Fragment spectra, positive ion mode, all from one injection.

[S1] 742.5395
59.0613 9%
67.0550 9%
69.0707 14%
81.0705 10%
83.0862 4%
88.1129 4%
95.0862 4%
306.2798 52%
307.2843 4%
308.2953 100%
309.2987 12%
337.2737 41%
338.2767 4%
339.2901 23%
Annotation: Tentatively LNAPE 18:1/N-18:2, CCCCCC=CCC=CCCCCCCCC(=O)NCCOP(=O)(O)OCC(O)COC(=O)CCCCCCCC=CCCCCCCCC or a related isomer (C41H76NO8P, [M+H]+). Class: Glycerophospholipids. Confidence 0.54. Elutes at 317 s.
Chance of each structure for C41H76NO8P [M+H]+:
- LNAPE 18:1/N-18:2, CCCCCC=CCC=CCCCCCCCC(=O)NCCOP(=O)(O)OCC(O)COC(=O)CCCCCCCC=CCCCCCCCC (0.54)
- not listed (0.46)
Annotated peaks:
- 67.0550 C5H7+
- 69.0707 C5H9+
- 81.0705 C6H9+
- 83.0862 C6H11+
- 88.1129 C5H14N+
- 95.0862 C7H11+
- 306.2798 C20H36NO+
- 308.2953 C20H38NO+
- 337.2737 C21H37O3+
- 339.2901 C21H39O3+

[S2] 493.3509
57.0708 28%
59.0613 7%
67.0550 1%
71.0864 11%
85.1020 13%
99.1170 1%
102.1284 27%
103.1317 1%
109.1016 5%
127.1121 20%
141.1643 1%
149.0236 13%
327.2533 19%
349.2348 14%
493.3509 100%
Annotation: Ion formula probably C27H50NaO6+. Elutes at 303 s.
Annotated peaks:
- 57.0708 C4H9+
- 67.0550 C5H7+
- 71.0864 C5H11+
- 85.1020 C6H13+
- 99.1170 C7H15+
- 109.1016 C8H13+
- 127.1121 C8H15O+
- 141.1643 C10H21+
- 149.0236 C8H5O3+
- 349.2348 C19H34NaO4+
- 493.3509 C27H50NaO6+ (precursor)

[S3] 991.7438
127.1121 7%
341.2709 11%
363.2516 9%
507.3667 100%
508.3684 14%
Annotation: Ion formula probably C56H104NaO12+. Elutes at 313 s.
Annotated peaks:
- 127.1121 C8H15O+
- 341.2709 C20H37O4+
- 363.2516 C20H36NaO4+

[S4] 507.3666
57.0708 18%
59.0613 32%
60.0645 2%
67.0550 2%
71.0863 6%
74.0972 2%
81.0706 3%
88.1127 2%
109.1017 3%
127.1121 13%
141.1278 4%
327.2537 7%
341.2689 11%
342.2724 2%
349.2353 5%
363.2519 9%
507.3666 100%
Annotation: Ion formula C28H52NaO6+; adduct and structure open. Class: Glycerolipids. Confidence 0.98. Elutes at 311 s.
Annotated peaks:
- 57.0708 C4H9+
- 67.0550 C5H7+
- 71.0863 C5H11+
- 81.0706 C6H9+
- 109.1017 C8H13+
- 127.1121 C8H15O+
- 141.1278 C9H17O+
- 349.2353 C19H34NaO4+
- 363.2519 C20H36NaO4+
- 507.3666 C28H52NaO6+ (precursor)

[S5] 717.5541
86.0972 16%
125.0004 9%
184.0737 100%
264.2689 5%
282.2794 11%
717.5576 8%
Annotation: Ion formula probably C39H78N2O7P+. Elutes at 315 s.
Annotated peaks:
- 86.0972 C5H12N+
- 125.0004 C2H6O4P+
- 184.0737 C5H15NO4P+
- 264.2689 C18H34N+
- 282.2794 C18H36NO+
- 717.5576 C39H78N2O7P+ (precursor)

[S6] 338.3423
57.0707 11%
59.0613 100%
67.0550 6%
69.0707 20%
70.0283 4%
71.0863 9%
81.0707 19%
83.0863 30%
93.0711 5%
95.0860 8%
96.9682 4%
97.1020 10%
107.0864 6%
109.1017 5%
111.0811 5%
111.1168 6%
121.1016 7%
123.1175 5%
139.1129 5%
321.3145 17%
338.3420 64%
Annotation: Ion formula C22H44NO+; adduct and structure open. Elutes at 319 s.

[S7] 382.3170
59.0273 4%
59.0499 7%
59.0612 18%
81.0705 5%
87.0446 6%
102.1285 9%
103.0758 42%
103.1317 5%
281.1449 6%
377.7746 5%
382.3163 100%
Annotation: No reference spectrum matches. Formula candidates: C20H40N5O2+ (score 0.22, explains 70%). Small ions: 102.1285 C6H16N+, 87.0446 C4H7O2+, 81.0705 C6H9+, 59.0612 C2H7N2+, 59.0499 C3H7O+. Elutes at 304 s.

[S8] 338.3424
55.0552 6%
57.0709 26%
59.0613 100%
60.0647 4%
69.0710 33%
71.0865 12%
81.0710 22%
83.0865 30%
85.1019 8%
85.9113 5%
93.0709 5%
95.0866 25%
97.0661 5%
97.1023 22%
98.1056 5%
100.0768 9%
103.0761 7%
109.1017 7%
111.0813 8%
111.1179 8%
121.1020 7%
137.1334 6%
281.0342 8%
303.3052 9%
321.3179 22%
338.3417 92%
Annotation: Ion formula C22H44NO+; adduct and structure open. Confidence 0.97. Elutes at 296 s.
Annotated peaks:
- 55.0552 C4H7+
- 57.0709 C4H9+
- 69.0710 C5H9+
- 71.0865 C5H11+
- 81.0710 C6H9+
- 83.0865 C6H11+
- 85.1019 C6H13+
- 93.0709 C7H9+
- 95.0866 C7H11+
- 97.0661 C6H9O+
- 97.1023 C7H13+
- 100.0768 C5H10NO+
- 109.1017 C8H13+
- 111.0813 C7H11O+
- 111.1179 C8H15+
- 121.1020 C9H13+
- 137.1334 C10H17+
- 303.3052 C22H39+ (H2O + NH3 lost)
- 321.3179 C22H41O+ (NH3 lost)
- 338.3417 C22H44NO+ (precursor)

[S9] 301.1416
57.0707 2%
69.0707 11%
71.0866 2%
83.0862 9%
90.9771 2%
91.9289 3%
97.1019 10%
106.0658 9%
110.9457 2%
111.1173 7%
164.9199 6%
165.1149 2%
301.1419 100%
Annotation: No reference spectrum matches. No confident formula. Small ions: 111.1173 C8H15+, 106.0658 C7H8N+, 97.1019 C7H13+, 83.0862 C6H11+, 71.0866 C5H11+, 69.0707 C5H9+, 57.0707 C4H9+. Elutes at 296 s.

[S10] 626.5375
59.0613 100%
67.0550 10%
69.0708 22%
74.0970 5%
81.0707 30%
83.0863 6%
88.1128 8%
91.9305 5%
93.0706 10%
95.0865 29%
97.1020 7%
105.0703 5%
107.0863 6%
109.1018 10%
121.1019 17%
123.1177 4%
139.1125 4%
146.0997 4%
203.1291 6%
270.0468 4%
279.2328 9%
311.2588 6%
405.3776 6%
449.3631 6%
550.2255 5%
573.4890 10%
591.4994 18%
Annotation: Ion formula probably C37H72NO6+. The call may need more than this one scan. Confidence 0.59. Elutes at 292 s.
Annotated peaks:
- 67.0550 C5H7+
- 69.0708 C5H9+
- 81.0707 C6H9+
- 83.0863 C6H11+
- 93.0706 C7H9+
- 95.0865 C7H11+
- 97.1020 C7H13+
- 105.0703 C8H9+
- 107.0863 C8H11+
- 109.1018 C8H13+
- 121.1019 C9H13+
- 123.1177 C9H15+
- 139.1125 C9H15O+
- 203.1291 C10H19O4+
- 279.2328 C18H31O2+
- 311.2588 C19H35O3+
- 573.4890 C37H65O4+ (2 H2O + NH3 lost)
- 591.4994 C37H67O5+ (H2O + NH3 lost)

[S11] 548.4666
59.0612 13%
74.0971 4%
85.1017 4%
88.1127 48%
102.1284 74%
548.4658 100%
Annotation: Likely formula C32H63NO4 ([M+Na]+, ion C32H63NNaO4+). Another ion of the same compound would help confirm this. Confidence 0.70. Elutes at 309 s.
Annotated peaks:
- 74.0971 C4H12N+
- 85.1017 C6H13+
- 88.1127 C5H14N+
- 102.1284 C6H16N+
- 548.4658 C32H63NNaO4+ (precursor)

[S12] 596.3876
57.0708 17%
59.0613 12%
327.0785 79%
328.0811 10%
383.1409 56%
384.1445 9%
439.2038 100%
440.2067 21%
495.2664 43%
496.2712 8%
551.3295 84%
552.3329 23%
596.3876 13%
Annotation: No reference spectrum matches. No confident formula. Small ions: 59.0613 C2H7N2+, 57.0708 C4H9+. Elutes at 300 s.

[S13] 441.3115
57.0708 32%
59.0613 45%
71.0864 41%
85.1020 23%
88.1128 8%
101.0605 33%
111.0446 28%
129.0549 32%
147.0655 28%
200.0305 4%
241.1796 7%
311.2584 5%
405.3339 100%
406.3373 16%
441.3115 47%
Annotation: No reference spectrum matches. No confident formula. Small ions: 101.0605 C5H9O2+, 88.1128 C5H14N+, 85.1020 C6H13+, 71.0864 C5H11+, 59.0613 C2H7N2+, 57.0708 C4H9+. Elutes at 321 s.

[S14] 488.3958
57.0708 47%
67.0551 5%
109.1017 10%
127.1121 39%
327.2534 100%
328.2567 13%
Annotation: Ion formula probably C27H54NO6+. Elutes at 311 s.
Annotated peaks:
- 57.0708 C4H9+
- 67.0551 C5H7+
- 109.1017 C8H13+
- 127.1121 C8H15O+
- 327.2534 C19H35O4+

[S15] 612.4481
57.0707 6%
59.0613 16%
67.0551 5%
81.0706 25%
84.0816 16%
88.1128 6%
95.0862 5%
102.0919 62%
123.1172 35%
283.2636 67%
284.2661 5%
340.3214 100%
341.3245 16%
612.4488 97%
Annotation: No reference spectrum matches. No confident formula. Small ions: 123.1172 C9H15+, 95.0862 C7H11+, 88.1128 C5H14N+, 84.0816 C5H10N+, 81.0706 C6H9+, 59.0613 C2H7N2+, 57.0707 C4H9+. Elutes at 290 s.

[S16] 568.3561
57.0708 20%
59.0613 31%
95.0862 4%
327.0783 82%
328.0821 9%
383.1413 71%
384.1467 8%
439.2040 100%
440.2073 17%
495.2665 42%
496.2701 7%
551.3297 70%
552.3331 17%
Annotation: Likely formula C34H47O4P ([M+NH4]+, ion C34H51NO4P+). Class: Organic phosphoric acids and derivatives. Confidence 0.89. Elutes at 302 s.
Chance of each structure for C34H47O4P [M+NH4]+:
- bis(2,4-ditert-butylphenyl) phenyl phosphate, CC(C)(C)c1ccc(OP(=O)(Oc2ccccc2)Oc2ccc(C(C)(C)C)cc2C(C)(C)C)c(C(C)(C)C)c1 (0.44)
- CC(C)(C)c1ccc(OP(=O)(Oc2ccc(C(C)(C)C)cc2)Oc2ccc(C(C)(C)C)cc2C(C)(C)C)cc1 (in silico) (0.04)
- not listed (0.52)
Annotated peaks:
- 57.0708 C4H9+
- 95.0862 C7H11+
- 327.0783 C18H16O4P+
- 383.1413 C22H24O4P+
- 439.2040 C26H32O4P+
- 495.2665 C30H40O4P+ (C4H11N lost)
- 551.3297 C34H48O4P+ (NH3 lost)

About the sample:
Organism or sample type: Homo sapiens
Preparation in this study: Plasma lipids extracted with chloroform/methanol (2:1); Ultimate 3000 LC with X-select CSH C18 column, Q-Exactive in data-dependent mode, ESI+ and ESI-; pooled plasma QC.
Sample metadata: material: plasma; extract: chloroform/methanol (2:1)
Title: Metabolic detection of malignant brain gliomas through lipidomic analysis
